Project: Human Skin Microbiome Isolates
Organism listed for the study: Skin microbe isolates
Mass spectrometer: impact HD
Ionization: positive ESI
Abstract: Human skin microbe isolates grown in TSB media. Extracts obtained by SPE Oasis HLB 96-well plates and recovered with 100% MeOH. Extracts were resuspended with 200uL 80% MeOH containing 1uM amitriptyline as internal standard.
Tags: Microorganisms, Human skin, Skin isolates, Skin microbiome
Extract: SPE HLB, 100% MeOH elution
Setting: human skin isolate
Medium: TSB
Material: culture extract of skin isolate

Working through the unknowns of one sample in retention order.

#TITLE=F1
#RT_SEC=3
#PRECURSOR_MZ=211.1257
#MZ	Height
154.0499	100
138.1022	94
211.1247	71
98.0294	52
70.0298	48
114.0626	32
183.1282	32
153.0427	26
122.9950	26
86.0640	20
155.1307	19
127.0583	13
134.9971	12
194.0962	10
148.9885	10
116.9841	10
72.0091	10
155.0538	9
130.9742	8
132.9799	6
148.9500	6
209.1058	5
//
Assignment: No annotation.

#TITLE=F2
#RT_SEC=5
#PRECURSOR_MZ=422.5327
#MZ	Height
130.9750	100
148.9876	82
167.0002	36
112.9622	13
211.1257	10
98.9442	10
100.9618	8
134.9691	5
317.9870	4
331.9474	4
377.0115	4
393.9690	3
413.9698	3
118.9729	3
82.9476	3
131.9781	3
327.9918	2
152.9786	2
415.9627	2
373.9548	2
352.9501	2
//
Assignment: Reads as inorganic or metal-containing ion. Confidence 0.80.

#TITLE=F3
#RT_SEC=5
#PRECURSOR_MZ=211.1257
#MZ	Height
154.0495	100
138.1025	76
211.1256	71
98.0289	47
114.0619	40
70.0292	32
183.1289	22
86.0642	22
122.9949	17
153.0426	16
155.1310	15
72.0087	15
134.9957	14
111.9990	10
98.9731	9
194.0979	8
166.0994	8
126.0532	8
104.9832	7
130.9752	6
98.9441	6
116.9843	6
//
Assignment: Unknown.

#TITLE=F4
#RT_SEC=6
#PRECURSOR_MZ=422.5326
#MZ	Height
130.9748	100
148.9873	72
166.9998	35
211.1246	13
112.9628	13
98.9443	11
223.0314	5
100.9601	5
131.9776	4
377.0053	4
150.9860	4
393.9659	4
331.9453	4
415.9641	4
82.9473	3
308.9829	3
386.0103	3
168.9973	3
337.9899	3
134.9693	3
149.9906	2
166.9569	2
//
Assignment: Reads as inorganic or metal-containing ion. Confidence 0.80.

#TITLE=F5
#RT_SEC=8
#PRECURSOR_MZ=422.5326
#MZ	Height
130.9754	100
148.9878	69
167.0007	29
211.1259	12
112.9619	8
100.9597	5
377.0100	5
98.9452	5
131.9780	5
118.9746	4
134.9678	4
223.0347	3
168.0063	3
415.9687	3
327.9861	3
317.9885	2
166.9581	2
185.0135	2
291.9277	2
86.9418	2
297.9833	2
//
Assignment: Reads as inorganic or metal-containing ion. Confidence 0.80.

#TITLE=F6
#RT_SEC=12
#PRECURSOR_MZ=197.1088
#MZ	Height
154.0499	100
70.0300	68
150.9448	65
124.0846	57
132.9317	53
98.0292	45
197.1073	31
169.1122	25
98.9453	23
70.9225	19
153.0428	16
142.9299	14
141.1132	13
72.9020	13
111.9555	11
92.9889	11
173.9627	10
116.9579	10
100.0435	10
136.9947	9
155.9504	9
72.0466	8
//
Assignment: No annotation.

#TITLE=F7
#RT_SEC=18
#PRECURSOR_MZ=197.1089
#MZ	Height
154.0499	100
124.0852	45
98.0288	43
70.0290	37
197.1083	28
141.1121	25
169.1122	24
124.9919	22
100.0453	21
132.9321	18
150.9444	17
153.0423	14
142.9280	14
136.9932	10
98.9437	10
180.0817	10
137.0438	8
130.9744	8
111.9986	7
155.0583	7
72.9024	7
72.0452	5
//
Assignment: No annotation.

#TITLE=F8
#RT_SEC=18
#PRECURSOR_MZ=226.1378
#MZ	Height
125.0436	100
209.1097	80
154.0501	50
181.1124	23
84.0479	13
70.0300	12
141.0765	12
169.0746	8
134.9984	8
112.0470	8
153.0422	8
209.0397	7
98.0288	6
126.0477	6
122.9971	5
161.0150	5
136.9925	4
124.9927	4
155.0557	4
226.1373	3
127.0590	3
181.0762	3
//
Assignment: Unknown.
